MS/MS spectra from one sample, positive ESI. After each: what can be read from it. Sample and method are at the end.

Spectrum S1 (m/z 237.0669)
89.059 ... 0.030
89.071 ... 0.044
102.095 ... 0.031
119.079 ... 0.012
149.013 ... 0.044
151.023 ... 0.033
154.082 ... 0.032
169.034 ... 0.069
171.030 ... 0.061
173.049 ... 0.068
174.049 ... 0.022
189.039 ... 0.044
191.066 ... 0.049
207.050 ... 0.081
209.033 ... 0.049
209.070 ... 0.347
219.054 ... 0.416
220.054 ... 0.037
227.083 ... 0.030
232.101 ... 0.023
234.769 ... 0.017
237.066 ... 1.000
Ion formula probably C14H9N2O2+. This scan alone may not settle the call. It comes off at 55 s.
Annotated peaks: m/z 237.066 C14H9N2O2+ precursor | m/z 209.070 C13H9N2O+ (loss of CO)

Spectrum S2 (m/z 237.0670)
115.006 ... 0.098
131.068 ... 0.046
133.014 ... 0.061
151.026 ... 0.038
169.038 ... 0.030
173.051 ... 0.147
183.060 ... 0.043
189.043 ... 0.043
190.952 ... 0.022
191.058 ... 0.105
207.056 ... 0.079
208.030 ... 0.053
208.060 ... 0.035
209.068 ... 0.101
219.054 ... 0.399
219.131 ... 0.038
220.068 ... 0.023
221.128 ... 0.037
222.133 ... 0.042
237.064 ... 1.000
Ion formula probably C14H9N2O2+. This scan alone may not settle the call. It comes off at 54 s.

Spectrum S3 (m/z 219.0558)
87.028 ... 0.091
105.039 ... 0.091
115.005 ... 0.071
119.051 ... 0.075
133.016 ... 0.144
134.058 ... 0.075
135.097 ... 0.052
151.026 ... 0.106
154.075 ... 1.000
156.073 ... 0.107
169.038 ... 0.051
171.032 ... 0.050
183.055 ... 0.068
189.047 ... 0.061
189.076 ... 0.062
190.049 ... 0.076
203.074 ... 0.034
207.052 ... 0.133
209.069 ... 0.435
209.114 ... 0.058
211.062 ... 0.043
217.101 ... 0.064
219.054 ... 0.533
Reads as calcium adduct ion (CaC7H15O5+). This scan alone may not settle the call. It comes off at 66 s.

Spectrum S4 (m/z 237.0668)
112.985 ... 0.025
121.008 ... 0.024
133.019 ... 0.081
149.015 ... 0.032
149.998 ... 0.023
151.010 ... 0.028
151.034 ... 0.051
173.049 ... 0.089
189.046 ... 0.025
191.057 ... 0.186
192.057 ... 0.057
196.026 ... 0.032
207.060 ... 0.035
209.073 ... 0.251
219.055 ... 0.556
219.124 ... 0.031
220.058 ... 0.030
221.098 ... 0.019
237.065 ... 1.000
Ion C14H9N2O2+, likely [M+H]+ of C14H8N2O2; structure open. This scan alone may not settle the call. It comes off at 47 s.
Annotated peaks: m/z 237.065 C14H9N2O2+ precursor | m/z 209.073 C13H9N2O+ (loss of CO)
Candidates for C14H8N2O2 [M+H]+, with the chance of each: O=c1[nH]c2cc3c4c(cccc4c2[nH]c1=O)C=C3: 0.22 | O=c1ccc2nc(O)cc3c4ccccc4n1c23: 0.09 | O=c1cccc(C#CC#Cc2cccc(=O)[nH]2)[nH]1: 0.07 | none of these: 0.62

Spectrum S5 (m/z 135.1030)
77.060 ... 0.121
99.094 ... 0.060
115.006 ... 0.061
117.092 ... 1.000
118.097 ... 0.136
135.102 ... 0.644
Ion C6H15O3+, likely [M+H]+ of C6H14O3; structure open. Likely class: Organooxygen compounds. This scan alone may not settle the call. It comes off at 50 s.
Annotated peaks: m/z 135.102 C6H15O3+ precursor | m/z 117.092 C6H13O2+ (loss of H2O) | m/z 77.060 C3H9O2+ (loss of C3H6O)

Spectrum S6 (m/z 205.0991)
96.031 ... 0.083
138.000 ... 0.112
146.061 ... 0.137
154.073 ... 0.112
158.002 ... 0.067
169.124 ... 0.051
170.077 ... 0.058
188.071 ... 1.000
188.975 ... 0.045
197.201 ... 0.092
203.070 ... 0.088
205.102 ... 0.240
Tentatively Tryptophan, NC(Cc1c[nH]c2ccccc12)C(=O)O (C11H12N2O2, [M+H]+). It comes off at 63 s.
Annotated peaks: m/z 188.071 C11H10NO2+ (loss of NH3) | m/z 146.061 C9H8NO+ (loss of C2H5NO)
Candidates for C11H12N2O2 [M+H]+, with the chance of each: Tryptophan, NC(Cc1c[nH]c2ccccc12)C(=O)O: 0.52 | none of these: 0.48

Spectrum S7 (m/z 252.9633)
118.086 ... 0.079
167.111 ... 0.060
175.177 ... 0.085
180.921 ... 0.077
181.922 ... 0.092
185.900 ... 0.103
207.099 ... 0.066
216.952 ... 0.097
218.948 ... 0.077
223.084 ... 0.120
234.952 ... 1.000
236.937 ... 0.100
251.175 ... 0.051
Likely inorganic or metal-containing ion. This scan alone may not settle the call. It comes off at 67 s.

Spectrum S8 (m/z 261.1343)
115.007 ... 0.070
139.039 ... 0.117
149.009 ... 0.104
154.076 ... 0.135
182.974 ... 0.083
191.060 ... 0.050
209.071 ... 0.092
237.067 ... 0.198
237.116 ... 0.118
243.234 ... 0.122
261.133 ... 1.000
Ion formula probably C10H22NaO6+. Another ion of the same compound would help confirm this. It comes off at 65 s.

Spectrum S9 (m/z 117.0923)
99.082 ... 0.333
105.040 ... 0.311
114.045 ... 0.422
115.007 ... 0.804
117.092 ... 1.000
Composition C6H13O2+; not identified further. This scan alone may not settle the call. It comes off at 54 s.

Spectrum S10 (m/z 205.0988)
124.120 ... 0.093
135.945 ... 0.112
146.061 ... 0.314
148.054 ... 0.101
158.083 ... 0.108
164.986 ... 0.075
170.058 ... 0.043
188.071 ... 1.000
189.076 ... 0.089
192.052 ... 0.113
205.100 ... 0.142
Likely Tryptophan, NC(Cc1c[nH]c2ccccc12)C(=O)O (C11H12N2O2, [M+H]+). It comes off at 64 s.
Annotated peaks: m/z 205.100 C11H13N2O2+ precursor | m/z 188.071 C11H10NO2+ (loss of NH3) | m/z 170.058 C11H8NO+ (loss of H2O + NH3) | m/z 146.061 C9H8NO+ (loss of C2H5NO)
Candidates for C11H12N2O2 [M+H]+, with the chance of each: Tryptophan, NC(Cc1c[nH]c2ccccc12)C(=O)O: 0.80 | none of these: 0.20

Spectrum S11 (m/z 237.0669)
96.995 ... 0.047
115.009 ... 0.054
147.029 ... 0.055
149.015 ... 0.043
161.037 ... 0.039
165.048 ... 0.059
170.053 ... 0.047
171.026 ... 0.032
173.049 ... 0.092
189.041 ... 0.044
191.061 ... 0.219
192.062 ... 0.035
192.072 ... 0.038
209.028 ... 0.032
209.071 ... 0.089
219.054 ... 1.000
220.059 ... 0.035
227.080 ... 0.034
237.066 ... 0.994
Ion C14H9N2O2+, likely [M+H]+ of C14H8N2O2; structure open. This scan alone may not settle the call. It comes off at 56 s.
Annotated peaks: m/z 237.066 C14H9N2O2+ precursor | m/z 209.071 C13H9N2O+ (loss of CO) | m/z 191.061 C13H7N2+ (loss of CH2O2)
Candidates for C14H8N2O2 [M+H]+, with the chance of each: O=c1[nH]c2cc3c4c(cccc4c2[nH]c1=O)C=C3: 0.22 | O=c1ccc2nc(O)cc3c4ccccc4n1c23: 0.09 | O=c1cccc(C#CC#Cc2cccc(=O)[nH]2)[nH]1: 0.07 | none of these: 0.62

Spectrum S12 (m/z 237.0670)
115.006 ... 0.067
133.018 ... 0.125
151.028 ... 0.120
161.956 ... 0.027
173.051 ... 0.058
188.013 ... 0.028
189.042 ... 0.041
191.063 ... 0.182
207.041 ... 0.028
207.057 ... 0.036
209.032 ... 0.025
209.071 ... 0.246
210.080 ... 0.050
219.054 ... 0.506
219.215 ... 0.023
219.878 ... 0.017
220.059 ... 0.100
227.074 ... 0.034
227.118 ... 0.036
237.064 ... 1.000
Ion C14H9N2O2+, likely [M+H]+ of C14H8N2O2; structure open. This scan alone may not settle the call. It comes off at 49 s.
Annotated peaks: m/z 237.064 C14H9N2O2+ precursor | m/z 209.071 C13H9N2O+ (loss of CO) | m/z 207.057 C13H7N2O+ (loss of CH2O) | m/z 191.063 C13H7N2+ (loss of CH2O2)
Candidates for C14H8N2O2 [M+H]+, with the chance of each: O=c1[nH]c2cc3c4c(cccc4c2[nH]c1=O)C=C3: 0.22 | O=c1ccc2nc(O)cc3c4ccccc4n1c23: 0.09 | O=c1cccc(C#CC#Cc2cccc(=O)[nH]2)[nH]1: 0.07 | none of these: 0.62

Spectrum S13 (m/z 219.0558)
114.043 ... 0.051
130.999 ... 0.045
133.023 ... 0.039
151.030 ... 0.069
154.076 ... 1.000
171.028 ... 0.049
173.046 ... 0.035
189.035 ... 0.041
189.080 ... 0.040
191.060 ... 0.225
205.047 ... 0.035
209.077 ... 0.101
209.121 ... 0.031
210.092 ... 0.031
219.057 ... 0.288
Ion formula probably C14H7N2O+. Another ion of the same compound would help confirm this. Much of the strong signal is not assigned to this ion. It comes off at 63 s.

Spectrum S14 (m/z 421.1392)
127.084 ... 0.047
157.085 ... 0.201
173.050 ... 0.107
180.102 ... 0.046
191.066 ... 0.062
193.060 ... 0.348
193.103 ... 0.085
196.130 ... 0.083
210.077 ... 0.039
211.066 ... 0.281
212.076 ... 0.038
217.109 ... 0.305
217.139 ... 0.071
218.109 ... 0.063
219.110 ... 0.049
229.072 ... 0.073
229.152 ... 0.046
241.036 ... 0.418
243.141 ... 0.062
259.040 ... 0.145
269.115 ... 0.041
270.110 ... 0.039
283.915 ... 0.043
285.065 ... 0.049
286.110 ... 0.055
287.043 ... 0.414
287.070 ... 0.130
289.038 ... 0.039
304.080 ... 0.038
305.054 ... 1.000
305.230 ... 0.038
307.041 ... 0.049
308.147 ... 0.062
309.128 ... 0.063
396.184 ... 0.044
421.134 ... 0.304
Formula candidates: C15H25N4O8S+ (100% of fragment height). It comes off at 57 s.

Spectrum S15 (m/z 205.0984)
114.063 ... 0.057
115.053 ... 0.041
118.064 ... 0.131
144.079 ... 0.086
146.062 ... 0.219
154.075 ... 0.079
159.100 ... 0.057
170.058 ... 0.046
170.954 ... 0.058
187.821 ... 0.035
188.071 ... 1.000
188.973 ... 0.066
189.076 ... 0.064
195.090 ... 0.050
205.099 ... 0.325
Likely Tryptophan, NC(Cc1c[nH]c2ccccc12)C(=O)O (C11H12N2O2, [M+H]+). Likely class: Indoles and derivatives. It comes off at 66 s.
Annotated peaks: m/z 205.099 C11H13N2O2+ precursor | m/z 188.071 C11H10NO2+ (loss of NH3) | m/z 146.062 C9H8NO+ (loss of C2H5NO) | m/z 118.064 C8H8N+ (loss of C3H5NO2) | m/z 115.053 C9H7+ (loss of C2H6N2O2)
Candidates for C11H12N2O2 [M+H]+, with the chance of each: Tryptophan, NC(Cc1c[nH]c2ccccc12)C(=O)O: 0.80 | none of these: 0.20

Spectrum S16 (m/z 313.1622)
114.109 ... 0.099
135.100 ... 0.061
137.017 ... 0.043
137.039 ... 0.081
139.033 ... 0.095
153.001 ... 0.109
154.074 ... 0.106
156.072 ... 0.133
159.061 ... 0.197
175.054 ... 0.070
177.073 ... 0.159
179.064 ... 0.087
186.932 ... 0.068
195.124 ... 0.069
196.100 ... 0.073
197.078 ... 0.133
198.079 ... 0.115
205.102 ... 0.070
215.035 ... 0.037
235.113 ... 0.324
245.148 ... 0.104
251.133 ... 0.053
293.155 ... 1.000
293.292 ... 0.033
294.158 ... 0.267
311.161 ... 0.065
Neutral losses: HF to 293.155, C6H6 to 235.113. By mass alone: 135.100 C6H15O3+. It comes off at 56 s.

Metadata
Sample origin: Homo sapiens
Mass spectrometer: maXis
Clinical group: healthy
Extract: ethanol-water 1:1
Method: C18 reverse phase, ESI positive, maXis
Material: facial skin swab
Dataset: Shiseido skin samples
Tags: skin, beauty products
